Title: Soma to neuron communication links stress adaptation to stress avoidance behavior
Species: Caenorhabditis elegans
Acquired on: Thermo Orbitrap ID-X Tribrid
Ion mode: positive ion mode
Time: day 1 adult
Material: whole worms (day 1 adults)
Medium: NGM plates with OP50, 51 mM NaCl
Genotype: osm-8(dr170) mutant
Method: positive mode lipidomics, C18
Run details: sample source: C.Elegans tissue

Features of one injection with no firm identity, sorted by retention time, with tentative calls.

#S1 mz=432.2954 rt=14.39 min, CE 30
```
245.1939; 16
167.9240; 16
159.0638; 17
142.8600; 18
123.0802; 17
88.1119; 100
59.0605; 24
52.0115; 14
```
Best ion formula, uncertain: C22H42NO7+. This scan alone may not settle the call. The spectrum may be mixed.

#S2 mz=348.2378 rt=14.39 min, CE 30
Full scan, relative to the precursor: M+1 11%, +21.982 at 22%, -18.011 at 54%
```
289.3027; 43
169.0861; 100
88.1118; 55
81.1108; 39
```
Assigned ions: 169.0861 C9H13O3+, 88.1118 C5H14N+. Best ion formula, uncertain: C17H34NO6+.

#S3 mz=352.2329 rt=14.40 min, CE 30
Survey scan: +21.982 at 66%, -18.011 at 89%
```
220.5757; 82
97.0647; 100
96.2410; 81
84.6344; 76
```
Composition C16H34NO7+; not identified further. Another ion of the same compound would help confirm this. Some main peaks are unassigned, so the spectrum may be mixed.

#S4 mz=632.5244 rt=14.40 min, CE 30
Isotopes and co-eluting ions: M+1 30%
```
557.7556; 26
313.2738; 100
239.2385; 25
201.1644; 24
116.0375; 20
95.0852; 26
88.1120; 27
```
Fragments: 313.2738 C19H37O3+, 95.0852 C7H11+. Best ion formula, uncertain: C39H70NO5+.

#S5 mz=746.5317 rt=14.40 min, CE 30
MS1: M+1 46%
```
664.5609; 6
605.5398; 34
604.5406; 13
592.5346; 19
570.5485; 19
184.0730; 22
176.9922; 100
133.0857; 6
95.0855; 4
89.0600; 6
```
Low-mass fragments fit 133.0857 C6H13O3+, 89.0600 C4H9O2+. No formula scored well. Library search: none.

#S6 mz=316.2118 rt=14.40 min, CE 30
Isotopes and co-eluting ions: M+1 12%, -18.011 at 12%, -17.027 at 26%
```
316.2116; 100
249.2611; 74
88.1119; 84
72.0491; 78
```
Best ion formula, uncertain: C16H30NO5+. This scan alone may not settle the call.

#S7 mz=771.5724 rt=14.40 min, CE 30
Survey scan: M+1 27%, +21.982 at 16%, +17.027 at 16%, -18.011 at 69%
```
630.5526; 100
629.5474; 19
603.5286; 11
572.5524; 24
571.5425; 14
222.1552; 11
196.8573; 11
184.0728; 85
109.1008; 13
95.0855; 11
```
Mass differences fit C2H8NO4P to 630.5526. Composition C43H81NO8P+; not identified further. Likely class: Glycerophospholipids. The selected precursor is its M+1 isotope peak.

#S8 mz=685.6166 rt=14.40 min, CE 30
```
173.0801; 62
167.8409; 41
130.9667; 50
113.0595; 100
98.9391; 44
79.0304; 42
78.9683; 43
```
Best ion formula, uncertain: C41H82NO6+. The selected precursor is its M+1 isotope peak. The spectrum may be mixed.

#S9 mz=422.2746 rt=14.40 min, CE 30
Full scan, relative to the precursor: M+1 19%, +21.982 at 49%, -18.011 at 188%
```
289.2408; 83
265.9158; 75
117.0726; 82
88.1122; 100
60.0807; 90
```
Best ion formula, uncertain: C20H40NO8+. Another ion of the same compound would help confirm this.

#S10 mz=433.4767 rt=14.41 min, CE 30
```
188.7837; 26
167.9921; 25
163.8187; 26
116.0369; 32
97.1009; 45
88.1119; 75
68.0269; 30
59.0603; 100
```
Low-mass fragments fit 97.1009 C7H13+, 88.1119 C5H14N+, 59.0603 C2H7N2+. No formula scored well. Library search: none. The spectrum may be mixed.

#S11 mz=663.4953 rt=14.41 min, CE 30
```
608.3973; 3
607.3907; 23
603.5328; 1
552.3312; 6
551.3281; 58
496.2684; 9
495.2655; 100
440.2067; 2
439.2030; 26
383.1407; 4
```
Composition C41H68NaO5+; not identified further. Another ion of the same compound would help confirm this. Some main peaks are unassigned, so the spectrum may be mixed. The spectrum may be mixed.

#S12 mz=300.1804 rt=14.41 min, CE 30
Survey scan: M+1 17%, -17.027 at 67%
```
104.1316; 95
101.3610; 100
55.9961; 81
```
Best ion formula, uncertain: C15H26NO5+. Another ion of the same compound would help confirm this. Some main peaks are unassigned, so the spectrum may be mixed.

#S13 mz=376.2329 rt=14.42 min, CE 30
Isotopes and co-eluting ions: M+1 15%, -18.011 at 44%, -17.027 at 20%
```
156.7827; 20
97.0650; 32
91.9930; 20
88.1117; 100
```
Best ion formula, uncertain: C18H34NO7+. This scan alone may not settle the call.

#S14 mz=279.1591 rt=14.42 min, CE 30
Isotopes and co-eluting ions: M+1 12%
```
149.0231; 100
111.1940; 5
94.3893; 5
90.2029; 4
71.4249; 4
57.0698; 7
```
C16H23O4+; most likely C16H22O4 as [M+H]+. No structure assigned. Likely class: Benzene and substituted derivatives. This scan alone may not settle the call.
Chance of each structure for C16H22O4 [M+H]+: 29% Dibutyl phthalate, CCCCOC(=O)c1ccccc1C(=O)OCCCC; 13% Diisobutyl phthalate, CC(C)COC(=O)c1ccccc1C(=O)OCC(C)C; 3% Octyl hydrogen phthalate, CCCCCCCCOC(=O)c1ccccc1C(=O)O; 3% 2-Methyl butyl propyl phthalate, CCCOC(=O)c1ccccc1C(=O)OCC(C)CC; 52% none of these

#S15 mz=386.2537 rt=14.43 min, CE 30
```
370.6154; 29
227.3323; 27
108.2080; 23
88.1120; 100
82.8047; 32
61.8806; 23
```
Best ion formula, uncertain: C20H36NO6+. Another ion of the same compound would help confirm this. Some main peaks are unassigned, so the spectrum may be mixed. The spectrum may be mixed.

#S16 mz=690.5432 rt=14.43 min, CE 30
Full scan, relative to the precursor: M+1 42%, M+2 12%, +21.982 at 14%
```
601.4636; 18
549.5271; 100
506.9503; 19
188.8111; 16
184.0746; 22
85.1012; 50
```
Composition C38H77NO7P+; not identified further. This scan alone may not settle the call.

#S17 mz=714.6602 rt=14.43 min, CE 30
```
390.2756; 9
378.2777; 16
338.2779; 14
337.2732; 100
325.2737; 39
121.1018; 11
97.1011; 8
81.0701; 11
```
Low-mass fragments fit 97.1011 C7H13+, 81.0701 C6H9+. Candidate ion formulas, none certain: C43H88NO6+ (score 0.95, explains 81%). Top candidate: [M+NH4]+ of C43H84O6. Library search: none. The spectrum may be mixed.

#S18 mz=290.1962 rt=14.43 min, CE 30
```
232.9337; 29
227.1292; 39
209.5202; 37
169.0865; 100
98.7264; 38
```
Best ion formula, uncertain: C14H28NO5+. This scan alone may not settle the call. Some main peaks are unassigned, so the spectrum may be mixed. The spectrum may be mixed.

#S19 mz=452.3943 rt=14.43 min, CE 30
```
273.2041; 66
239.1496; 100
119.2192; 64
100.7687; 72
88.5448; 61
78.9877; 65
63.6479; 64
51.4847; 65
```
Best ion formula, uncertain: C24H54NO6+. Some main peaks are unassigned, so the spectrum may be mixed. The spectrum may be mixed.

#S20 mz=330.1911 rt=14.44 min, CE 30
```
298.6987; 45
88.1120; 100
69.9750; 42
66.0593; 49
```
Best ion formula, uncertain: C16H28NO6+. This scan alone may not settle the call. Some main peaks are unassigned, so the spectrum may be mixed. The spectrum may be mixed.

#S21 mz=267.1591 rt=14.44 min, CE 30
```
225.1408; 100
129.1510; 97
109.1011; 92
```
Best ion formula, uncertain: C15H23O4+. This scan alone may not settle the call. Some main peaks are unassigned, so the spectrum may be mixed. The spectrum may be mixed.

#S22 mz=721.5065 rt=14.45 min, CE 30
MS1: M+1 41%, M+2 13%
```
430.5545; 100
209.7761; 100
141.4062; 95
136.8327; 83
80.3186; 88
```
Best ion formula, uncertain: C44H70N2O4P+. Another ion of the same compound would help confirm this. Some main peaks are unassigned, so the spectrum may be mixed.

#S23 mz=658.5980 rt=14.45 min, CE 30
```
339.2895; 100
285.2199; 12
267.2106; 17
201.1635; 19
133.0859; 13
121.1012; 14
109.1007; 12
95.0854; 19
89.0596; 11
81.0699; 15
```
Low-mass fragments fit 121.1012 C9H13+, 95.0854 C7H11+, 81.0699 C6H9+. No formula scored well. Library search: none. The spectrum may be mixed.

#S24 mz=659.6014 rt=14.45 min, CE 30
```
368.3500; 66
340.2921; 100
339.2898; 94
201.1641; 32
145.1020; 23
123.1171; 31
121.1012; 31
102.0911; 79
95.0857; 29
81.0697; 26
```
Low-mass fragments fit 123.1171 C9H15+, 121.1012 C9H13+, 102.0911 C5H12NO+. No formula scored well. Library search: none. The spectrum may be mixed.

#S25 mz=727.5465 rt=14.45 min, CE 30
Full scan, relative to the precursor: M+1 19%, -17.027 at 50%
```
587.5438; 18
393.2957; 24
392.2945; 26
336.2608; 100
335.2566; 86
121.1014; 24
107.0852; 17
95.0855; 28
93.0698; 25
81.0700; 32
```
Composition C41H77NO7P+; not identified further. Likely class: Glycerophospholipids. The selected precursor is its M+1 isotope peak.

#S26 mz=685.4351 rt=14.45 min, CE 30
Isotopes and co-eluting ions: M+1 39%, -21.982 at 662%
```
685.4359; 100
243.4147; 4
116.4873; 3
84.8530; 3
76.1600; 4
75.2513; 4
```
Composition C42H63NaO4P+; not identified further. Another ion of the same compound would help confirm this.

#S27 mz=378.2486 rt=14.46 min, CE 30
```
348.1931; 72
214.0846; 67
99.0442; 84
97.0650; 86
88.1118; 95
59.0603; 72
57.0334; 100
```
Composition C18H36NO7+; not identified further. This scan alone may not settle the call. The spectrum may be mixed.

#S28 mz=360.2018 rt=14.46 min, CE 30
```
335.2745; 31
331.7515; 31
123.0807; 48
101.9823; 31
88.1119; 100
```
Best ion formula, uncertain: C17H30NO7+. Another ion of the same compound would help confirm this. The spectrum may be mixed.

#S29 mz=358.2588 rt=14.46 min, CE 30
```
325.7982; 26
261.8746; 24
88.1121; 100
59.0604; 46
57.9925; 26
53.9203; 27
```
Best ion formula, uncertain: C19H36NO5+. Another ion of the same compound would help confirm this. The spectrum may be mixed.

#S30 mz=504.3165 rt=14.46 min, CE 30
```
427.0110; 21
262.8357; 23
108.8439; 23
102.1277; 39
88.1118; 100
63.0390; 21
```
Low-mass fragments fit 102.1277 C6H16N+, 88.1118 C5H14N+. Candidate ion formulas, none certain: C25H46NO9+ (score 0.48, explains 46%). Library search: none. The spectrum may be mixed.

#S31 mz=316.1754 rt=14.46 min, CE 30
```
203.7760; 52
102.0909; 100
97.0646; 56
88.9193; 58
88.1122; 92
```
Best ion formula, uncertain: C15H26NO6+. This scan alone may not settle the call. The spectrum may be mixed.

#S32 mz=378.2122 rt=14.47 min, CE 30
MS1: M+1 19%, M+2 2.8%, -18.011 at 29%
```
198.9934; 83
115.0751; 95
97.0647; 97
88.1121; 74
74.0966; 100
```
Composition C17H32NO8+; not identified further. This scan alone may not settle the call.

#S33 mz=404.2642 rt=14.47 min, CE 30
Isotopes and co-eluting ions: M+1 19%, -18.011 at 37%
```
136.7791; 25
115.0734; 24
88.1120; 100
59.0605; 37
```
Best ion formula, uncertain: C20H38NO7+. This scan alone may not settle the call.

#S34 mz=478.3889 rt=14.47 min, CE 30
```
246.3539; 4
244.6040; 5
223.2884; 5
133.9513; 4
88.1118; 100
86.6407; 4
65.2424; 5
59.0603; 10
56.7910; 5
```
Best ion formula, uncertain: C29H52NO4+. Likely class: Steroids and steroid derivatives. The spectrum may be mixed.
